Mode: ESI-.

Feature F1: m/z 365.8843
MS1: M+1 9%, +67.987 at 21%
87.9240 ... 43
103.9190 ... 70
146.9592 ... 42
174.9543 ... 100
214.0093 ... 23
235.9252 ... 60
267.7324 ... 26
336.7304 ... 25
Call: Likely inorganic or metal-containing ion. (p = 0.80). Retention 4.4 min. CE 40.

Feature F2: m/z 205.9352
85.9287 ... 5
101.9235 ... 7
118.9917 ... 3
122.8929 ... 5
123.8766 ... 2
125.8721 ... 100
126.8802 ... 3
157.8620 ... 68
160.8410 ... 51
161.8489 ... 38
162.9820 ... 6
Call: Likely inorganic or metal-containing ion. (p = 0.80) The spectrum may be mixed. Retention 4.4 min. CE 40.

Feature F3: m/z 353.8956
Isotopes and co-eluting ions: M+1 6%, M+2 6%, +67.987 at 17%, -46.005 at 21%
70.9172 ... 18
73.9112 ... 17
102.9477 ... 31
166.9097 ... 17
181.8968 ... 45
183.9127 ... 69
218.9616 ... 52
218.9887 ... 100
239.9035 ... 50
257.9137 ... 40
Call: Likely inorganic or metal-containing ion. (p = 0.80). Retention 4.4 min. CE 40.

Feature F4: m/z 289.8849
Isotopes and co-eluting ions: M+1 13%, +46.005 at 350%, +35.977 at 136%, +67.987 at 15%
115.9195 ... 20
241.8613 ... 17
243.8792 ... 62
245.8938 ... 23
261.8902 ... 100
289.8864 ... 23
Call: Likely inorganic or metal-containing ion. (p = 0.80). Retention 4.4 min. CE 40.

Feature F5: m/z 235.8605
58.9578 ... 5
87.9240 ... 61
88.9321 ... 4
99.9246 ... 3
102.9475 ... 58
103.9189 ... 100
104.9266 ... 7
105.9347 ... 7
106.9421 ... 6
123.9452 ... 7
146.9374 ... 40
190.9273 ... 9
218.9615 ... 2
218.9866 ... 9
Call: Likely inorganic or metal-containing ion. (p = 0.80) The spectrum may be mixed. Retention 4.4 min. CE 40.

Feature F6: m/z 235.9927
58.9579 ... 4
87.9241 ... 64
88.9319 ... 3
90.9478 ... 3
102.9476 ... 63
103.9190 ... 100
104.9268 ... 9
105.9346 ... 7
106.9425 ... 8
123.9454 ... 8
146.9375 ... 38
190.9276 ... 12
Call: Likely inorganic or metal-containing ion. (p = 0.80) The spectrum may be mixed. Retention 4.4 min. CE 40.

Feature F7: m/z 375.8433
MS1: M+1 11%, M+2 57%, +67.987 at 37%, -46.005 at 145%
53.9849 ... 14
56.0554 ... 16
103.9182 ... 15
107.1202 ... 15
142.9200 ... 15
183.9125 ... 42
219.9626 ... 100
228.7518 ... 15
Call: Likely inorganic or metal-containing ion. (p = 0.65). Retention 4.4 min. CE 40.

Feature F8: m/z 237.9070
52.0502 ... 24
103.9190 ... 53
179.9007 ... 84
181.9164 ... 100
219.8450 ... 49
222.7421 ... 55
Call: Likely inorganic or metal-containing ion. (p = 0.80) The spectrum may be mixed. Retention 4.3 min. CE 40.

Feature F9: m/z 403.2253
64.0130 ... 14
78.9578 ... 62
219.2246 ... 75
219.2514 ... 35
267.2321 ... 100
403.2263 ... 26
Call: Ion C20H36O6P-, likely [M-H]- of C20H37O6P; structure open. Likely class: Glycerophospholipids. (p = 0.71) The spectrum may be mixed. Retention 4.3 min. CE 40.
Annotated peaks: 78.9578 O3P-; 267.2321 C17H31O2- loss of C3H5O4P; 403.2263 C20H36O6P- precursor
Chance of each structure for C20H37O6P [M-H]-: 0.23 CCCCCCC1CC1CCCCCCCC(=O)OCC1COP(=O)(O)O1; 0.12 CCCCCCCC=CCCCCCCCC(=O)OCC1COP(=O)(O)O1 (in silico); 0.65 not listed

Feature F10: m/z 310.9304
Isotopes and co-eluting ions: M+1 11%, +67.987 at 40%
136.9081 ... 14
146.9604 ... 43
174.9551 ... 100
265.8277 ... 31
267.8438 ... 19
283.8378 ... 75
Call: Likely inorganic or metal-containing ion. (p = 0.80). Retention 4.4 min. CE 40.

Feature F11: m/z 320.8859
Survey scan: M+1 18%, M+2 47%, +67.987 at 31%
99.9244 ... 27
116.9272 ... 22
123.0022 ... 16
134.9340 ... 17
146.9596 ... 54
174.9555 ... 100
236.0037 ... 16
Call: Likely inorganic or metal-containing ion. (p = 0.80). Retention 4.4 min. CE 40.

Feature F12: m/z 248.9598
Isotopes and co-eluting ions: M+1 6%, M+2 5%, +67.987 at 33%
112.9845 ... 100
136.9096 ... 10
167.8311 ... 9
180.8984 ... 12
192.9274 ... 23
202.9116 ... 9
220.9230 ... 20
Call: Likely inorganic or metal-containing ion. (p = 0.80). Retention 4.4 min. CE 40.

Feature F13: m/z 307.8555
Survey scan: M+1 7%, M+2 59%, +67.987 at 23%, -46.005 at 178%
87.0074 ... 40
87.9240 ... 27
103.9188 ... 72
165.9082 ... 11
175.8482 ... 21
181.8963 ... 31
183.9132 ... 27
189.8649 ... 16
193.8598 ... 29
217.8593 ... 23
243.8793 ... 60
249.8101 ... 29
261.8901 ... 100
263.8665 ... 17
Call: Likely inorganic or metal-containing ion. (p = 0.80). Retention 4.4 min. CE 40.

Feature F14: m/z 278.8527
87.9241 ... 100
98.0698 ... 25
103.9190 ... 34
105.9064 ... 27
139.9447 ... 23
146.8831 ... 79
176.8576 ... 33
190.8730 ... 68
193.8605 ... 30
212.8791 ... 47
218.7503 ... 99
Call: Likely inorganic or metal-containing ion. (p = 0.80) The spectrum may be mixed. Retention 4.4 min. CE 40.

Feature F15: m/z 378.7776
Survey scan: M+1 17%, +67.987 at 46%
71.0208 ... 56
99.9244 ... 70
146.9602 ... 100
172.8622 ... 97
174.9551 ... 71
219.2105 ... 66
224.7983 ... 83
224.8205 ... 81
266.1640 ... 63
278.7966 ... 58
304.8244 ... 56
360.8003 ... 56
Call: Likely inorganic or metal-containing ion. (p = 0.80). Retention 4.3 min. CE 40.

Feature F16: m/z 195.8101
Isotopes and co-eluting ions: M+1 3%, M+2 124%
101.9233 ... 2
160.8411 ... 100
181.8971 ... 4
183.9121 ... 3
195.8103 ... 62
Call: Likely inorganic or metal-containing ion. (p = 0.80). Retention 4.3 min. CE 40.

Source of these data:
Sample origin: Edwardsiella tarda
Instrument: Agilent 6470A
Run details: treatment: control (no arginine); material: Bacterial cells; medium: M9 minimal medium; time: 5 h; strain: ATCC 15947; chromatography: Normal phase; Agilent ZORBAX Eclipse Plus C18 (100 x 2.1 mm, 3.5 µm)
Project: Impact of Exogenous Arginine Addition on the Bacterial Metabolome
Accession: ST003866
